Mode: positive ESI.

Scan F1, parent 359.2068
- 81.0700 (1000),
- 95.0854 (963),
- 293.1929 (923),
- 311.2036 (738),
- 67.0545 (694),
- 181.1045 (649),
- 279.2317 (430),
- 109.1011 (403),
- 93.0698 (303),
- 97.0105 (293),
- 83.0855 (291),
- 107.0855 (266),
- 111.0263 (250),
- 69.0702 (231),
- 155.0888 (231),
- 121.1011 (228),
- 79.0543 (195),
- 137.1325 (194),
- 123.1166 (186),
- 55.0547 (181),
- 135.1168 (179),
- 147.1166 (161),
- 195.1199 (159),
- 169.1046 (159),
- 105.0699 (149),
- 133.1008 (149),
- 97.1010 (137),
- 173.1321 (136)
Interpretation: Mass differences fit CH4S to 311.2036. Fragments with one fitting formula: 147.1166 C11H15+, 137.1325 C10H17+, 135.1168 C10H15+, 133.1008 C10H13+, 123.1166 C9H15+, 121.1011 C9H13+, 109.1011 C8H13+, 107.0855 C8H11+, 105.0699 C8H9+, 97.1010 C7H13+, 95.0854 C7H11+, 93.0698 C7H9+, 83.0855 C6H11+, 81.0700 C6H9+, 79.0543 C6H7+, 69.0702 C5H9+, 67.0545 C5H7+, 55.0547 C4H7+. Ranked ion formulas (unconfirmed): C19H35O2S2+ 0.35. It comes off at 424 s.

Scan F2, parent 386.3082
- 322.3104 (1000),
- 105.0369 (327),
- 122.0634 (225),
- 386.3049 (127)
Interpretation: Ion C22H44NO2S+, likely [M+H]+ of C22H43NO2S; structure open. It comes off at 439 s.
Fragment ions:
  105.0369: C4H9OS+
  122.0634: C4H12NOS+
  322.3104: C21H40NO+ loss of CH4OS
  386.3049: precursor
Chance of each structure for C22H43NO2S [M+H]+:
  CCCCCCCCC=CCCCCCCCC(=O)NCCCS(C)=O (in silico) 19%
  other 81%

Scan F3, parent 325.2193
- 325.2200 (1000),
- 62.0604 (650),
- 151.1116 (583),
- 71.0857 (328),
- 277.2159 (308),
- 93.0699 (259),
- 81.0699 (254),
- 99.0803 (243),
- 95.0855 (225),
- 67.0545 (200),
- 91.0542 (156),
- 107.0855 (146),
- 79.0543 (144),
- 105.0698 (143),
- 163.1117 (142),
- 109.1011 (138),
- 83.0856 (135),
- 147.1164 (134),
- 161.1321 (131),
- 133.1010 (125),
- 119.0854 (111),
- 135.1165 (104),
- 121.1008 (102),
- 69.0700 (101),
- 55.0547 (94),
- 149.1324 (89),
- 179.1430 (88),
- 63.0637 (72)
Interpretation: Mass differences fit CH4S to 277.2159. Fragments with one fitting formula: 163.1117 C11H15O+, 161.1321 C12H17+, 151.1116 C10H15O+, 149.1324 C11H17+, 147.1164 C11H15+, 135.1165 C10H15+, 133.1010 C10H13+, 121.1008 C9H13+, 119.0854 C9H11+, 109.1011 C8H13+, 107.0855 C8H11+, 105.0698 C8H9+, 99.0803 C6H11O+, 95.0855 C7H11+, 93.0699 C7H9+, 91.0542 C7H7+, 83.0856 C6H11+, 81.0699 C6H9+, 79.0543 C6H7+, 71.0857 C5H11+, 69.0700 C5H9+, 67.0545 C5H7+, 62.0604 C2H8NO+, 55.0547 C4H7+. It comes off at 423 s.

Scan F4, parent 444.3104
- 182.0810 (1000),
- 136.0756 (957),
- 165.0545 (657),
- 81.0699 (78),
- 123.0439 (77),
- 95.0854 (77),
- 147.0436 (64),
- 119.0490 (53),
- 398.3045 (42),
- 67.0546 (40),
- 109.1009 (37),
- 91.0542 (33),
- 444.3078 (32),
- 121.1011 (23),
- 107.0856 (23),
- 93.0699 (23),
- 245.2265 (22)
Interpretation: Tentatively the lipid FA 18:2 amide of tyrosine (C27H41NO4, [M+H]+). It comes off at 428 s.
Fragment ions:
  67.0546: C5H7+
  81.0699: C6H9+
  95.0854: C7H11+
  119.0490: C8H7O+
  123.0439: C7H7O2+
  136.0756: C8H10NO+
  147.0436: C9H7O2+
  165.0545: C9H9O3+
  182.0810: C9H12NO3+
  398.3045: C26H40NO2+ loss of CH2O2
  444.3078: precursor

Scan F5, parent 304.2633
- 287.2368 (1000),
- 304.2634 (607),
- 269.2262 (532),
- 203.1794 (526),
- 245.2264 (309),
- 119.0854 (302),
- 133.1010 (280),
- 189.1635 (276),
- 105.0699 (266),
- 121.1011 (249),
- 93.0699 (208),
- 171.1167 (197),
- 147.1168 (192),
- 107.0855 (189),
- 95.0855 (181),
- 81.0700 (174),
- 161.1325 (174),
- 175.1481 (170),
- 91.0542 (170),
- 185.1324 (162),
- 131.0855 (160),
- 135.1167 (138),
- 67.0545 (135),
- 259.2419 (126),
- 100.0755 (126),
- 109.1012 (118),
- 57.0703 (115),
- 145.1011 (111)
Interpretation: Ion C20H34NO+, likely [M+H]+ of C20H33NO; structure open. It comes off at 441 s.
Fragment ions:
  57.0703: C4H9+
  67.0545: C5H7+
  81.0700: C6H9+
  91.0542: C7H7+
  93.0699: C7H9+
  95.0855: C7H11+
  100.0755: C5H10NO+
  105.0699: C8H9+
  107.0855: C8H11+
  109.1012: C8H13+
  119.0854: C9H11+
  121.1011: C9H13+
  131.0855: C10H11+
  133.1010: C10H13+
  135.1167: C10H15+
  145.1011: C11H13+
  147.1168: C11H15+
  161.1325: C12H17+
  175.1481: C13H19+
  189.1635: C14H21+
  203.1794: C15H23+
  245.2264: C18H29+ loss of C2H5NO
  259.2419: C19H31+ loss of CH3NO
  269.2262: C20H29+ loss of H2O + NH3
  287.2368: C20H31O+ loss of NH3
  304.2634: precursor

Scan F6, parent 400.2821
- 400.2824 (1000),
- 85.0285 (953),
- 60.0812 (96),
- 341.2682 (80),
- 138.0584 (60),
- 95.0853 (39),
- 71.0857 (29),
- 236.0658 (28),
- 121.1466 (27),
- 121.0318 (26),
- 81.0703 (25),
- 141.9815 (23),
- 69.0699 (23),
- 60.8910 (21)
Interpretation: Ion C23H39NNaO3+, likely [M+Na]+ of C23H39NO3; structure open. This ion alone may not settle the call. It comes off at 431 s.
Fragment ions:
  60.0812: C3H10N+
  85.0285: C4H5O2+
  95.0853: C7H11+
  400.2824: precursor

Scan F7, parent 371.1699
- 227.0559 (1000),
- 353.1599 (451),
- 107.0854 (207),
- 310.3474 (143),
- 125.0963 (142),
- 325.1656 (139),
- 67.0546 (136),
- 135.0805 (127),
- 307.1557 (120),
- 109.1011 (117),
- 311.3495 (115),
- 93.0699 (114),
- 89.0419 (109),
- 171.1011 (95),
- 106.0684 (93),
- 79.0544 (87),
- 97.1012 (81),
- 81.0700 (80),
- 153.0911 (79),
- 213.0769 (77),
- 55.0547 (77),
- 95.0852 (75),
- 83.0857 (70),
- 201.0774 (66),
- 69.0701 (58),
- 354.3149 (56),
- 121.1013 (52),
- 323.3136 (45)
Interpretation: Mass differences fit H2O to 353.1599. Fragments with one fitting formula: 171.1011 C9H15O3+, 153.0911 C9H13O2+, 135.0805 C9H11O+, 125.0963 C8H13O+, 121.1013 C9H13+, 109.1011 C8H13+, 107.0854 C8H11+, 97.1012 C7H13+, 95.0852 C7H11+, 93.0699 C7H9+, 83.0857 C6H11+, 81.0700 C6H9+, 79.0544 C6H7+, 69.0701 C5H9+, 67.0546 C5H7+, 55.0547 C4H7+. It comes off at 435 s.

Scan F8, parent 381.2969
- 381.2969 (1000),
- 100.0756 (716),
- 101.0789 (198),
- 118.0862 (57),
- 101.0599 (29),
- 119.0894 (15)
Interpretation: Fragments with one fitting formula: 118.0862 C5H12NO2+, 100.0756 C5H10NO+. It comes off at 434 s.

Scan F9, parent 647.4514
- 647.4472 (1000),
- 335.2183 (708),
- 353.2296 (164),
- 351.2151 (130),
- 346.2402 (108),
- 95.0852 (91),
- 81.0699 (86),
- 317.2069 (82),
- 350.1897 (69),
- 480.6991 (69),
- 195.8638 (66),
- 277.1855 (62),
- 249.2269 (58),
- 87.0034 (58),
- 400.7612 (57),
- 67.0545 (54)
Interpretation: Fragments with one fitting formula: 95.0852 C7H11+, 81.0699 C6H9+, 67.0545 C5H7+. It comes off at 423 s.

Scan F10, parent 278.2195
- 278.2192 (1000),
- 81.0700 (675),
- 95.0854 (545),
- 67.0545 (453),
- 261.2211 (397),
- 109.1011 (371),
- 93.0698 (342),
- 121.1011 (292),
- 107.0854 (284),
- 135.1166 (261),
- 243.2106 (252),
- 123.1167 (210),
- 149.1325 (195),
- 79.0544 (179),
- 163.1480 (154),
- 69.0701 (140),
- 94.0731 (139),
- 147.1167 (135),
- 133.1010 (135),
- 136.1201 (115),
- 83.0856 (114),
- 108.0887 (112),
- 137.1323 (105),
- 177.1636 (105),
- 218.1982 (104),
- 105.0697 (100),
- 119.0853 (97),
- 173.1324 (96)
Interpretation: The ion is C18H29O2+. What was isolated is the M+1 isotope of that ion. It comes off at 418 s.

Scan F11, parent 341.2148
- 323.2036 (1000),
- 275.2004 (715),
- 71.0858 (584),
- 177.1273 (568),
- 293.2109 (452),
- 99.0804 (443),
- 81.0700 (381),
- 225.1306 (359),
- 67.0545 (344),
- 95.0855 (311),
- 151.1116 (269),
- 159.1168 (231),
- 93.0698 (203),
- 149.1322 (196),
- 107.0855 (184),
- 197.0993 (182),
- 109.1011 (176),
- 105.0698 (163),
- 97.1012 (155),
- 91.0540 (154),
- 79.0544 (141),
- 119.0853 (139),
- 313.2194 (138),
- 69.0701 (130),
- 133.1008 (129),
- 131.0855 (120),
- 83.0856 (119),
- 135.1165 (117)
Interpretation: Mass differences fit H2O to 323.2036, CO to 313.2194, CH4S to 293.2109. Ranked ion formulas (unconfirmed): C19H33O3S+ 0.86. If C19H33O3S+: peaks explained: 323.2036 C19H31O2S+, 313.2194 C18H33O2S+, 293.2109 C18H29O3+, 275.2004 C18H27O2+, 225.1306 C13H21OS+, 197.0993 C11H17OS+, 177.1273 C12H17O+, 159.1168 C12H15+, 151.1116 C10H15O+, 149.1322 C11H17+, 135.1165 C10H15+, 133.1008 C10H13+, 131.0855 C10H11+, 119.0853 C9H11+, 109.1011 C8H13+, 107.0855 C8H11+, 105.0698 C8H9+, 99.0804 C6H11O+, 97.1012 C7H13+, 95.0855 C7H11+, 93.0698 C7H9+, 91.0540 C7H7+, 83.0856 C6H11+, 81.0700 C6H9+, 79.0544 C6H7+, 71.0858 C5H11+, 69.0701 C5H9+, 67.0545 C5H7+. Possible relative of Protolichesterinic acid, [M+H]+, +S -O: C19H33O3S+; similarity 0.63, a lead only. It comes off at 417 s.

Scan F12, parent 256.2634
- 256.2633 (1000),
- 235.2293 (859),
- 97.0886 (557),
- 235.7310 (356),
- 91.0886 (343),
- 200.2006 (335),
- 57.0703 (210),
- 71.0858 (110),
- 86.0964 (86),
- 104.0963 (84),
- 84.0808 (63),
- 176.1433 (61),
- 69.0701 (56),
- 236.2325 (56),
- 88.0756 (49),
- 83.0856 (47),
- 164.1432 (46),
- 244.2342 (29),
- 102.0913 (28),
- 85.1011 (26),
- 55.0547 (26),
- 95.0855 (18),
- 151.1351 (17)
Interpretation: Ion C16H34NO+, likely [M+H]+ of C16H33NO; structure open. It comes off at 435 s.

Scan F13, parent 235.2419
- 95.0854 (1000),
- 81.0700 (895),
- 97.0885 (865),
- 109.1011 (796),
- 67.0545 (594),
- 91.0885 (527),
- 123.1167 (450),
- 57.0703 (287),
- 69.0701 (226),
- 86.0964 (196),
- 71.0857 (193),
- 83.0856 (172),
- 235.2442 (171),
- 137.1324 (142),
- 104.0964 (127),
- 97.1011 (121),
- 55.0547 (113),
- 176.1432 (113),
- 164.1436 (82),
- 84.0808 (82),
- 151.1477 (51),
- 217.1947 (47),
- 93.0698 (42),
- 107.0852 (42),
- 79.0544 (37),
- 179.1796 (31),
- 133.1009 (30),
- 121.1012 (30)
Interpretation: Fragments with one fitting formula: 151.1477 C11H19+, 137.1324 C10H17+, 123.1167 C9H15+, 109.1011 C8H13+, 97.1011 C7H13+, 95.0854 C7H11+, 83.0856 C6H11+, 81.0700 C6H9+, 71.0857 C5H11+, 69.0701 C5H9+, 67.0545 C5H7+, 57.0703 C4H9+, 55.0547 C4H7+. It comes off at 434 s.

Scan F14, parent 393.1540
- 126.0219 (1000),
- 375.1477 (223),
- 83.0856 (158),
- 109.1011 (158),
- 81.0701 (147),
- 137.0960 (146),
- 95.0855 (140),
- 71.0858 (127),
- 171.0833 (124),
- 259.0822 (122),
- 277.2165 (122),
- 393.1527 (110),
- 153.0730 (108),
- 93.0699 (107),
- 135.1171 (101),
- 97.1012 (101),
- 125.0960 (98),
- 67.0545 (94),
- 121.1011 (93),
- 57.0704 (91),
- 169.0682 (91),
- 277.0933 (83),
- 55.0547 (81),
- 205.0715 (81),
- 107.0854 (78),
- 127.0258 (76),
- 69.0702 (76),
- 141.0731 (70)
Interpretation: Fragments with one fitting formula: 137.0960 C9H13O+, 135.1171 C10H15+, 125.0960 C8H13O+, 121.1011 C9H13+, 109.1011 C8H13+, 107.0854 C8H11+, 97.1012 C7H13+, 95.0855 C7H11+, 93.0699 C7H9+, 83.0856 C6H11+, 81.0701 C6H9+, 71.0858 C5H11+, 69.0702 C5H9+, 67.0545 C5H7+, 57.0704 C4H9+, 55.0547 C4H7+. It comes off at 436 s.

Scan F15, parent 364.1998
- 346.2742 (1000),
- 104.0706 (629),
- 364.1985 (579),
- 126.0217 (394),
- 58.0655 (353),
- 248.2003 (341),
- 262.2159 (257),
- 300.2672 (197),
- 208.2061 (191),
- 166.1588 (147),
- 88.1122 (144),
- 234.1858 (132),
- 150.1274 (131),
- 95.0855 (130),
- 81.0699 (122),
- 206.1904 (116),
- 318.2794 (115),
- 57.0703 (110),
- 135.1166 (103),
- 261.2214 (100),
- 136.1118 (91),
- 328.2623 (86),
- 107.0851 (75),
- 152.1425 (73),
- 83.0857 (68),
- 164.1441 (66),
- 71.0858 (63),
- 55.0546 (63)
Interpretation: Fragments with one fitting formula: 166.1588 C11H20N+, 150.1274 C10H16N+, 136.1118 C9H14N+, 135.1166 C10H15+, 107.0851 C8H11+, 104.0706 C4H10NO2+, 95.0855 C7H11+, 88.1122 C5H14N+, 83.0857 C6H11+, 81.0699 C6H9+, 71.0858 C5H11+, 58.0655 C3H8N+, 57.0703 C4H9+, 55.0546 C4H7+. It comes off at 426 s.

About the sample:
Source given for the study: environmental samples
Mass spectrometer: Q Exactive
Method: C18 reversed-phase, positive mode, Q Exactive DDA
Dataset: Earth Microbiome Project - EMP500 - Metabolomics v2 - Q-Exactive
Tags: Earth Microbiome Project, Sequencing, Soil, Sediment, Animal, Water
